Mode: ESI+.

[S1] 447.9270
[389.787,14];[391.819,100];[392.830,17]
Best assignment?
Likely inorganic or metal-containing ion. Retention 5.1 min.

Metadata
Organism: Fungi
Acquired on: amaZon X
Preparation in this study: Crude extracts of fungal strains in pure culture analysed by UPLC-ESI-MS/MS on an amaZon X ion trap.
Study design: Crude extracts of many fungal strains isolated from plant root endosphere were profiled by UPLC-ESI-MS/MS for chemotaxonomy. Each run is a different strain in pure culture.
Method: UPLC-ESI-MS/MS, amaZon X
Material: crude extract of pure fungal culture
Setting: root endosphere isolate
Title: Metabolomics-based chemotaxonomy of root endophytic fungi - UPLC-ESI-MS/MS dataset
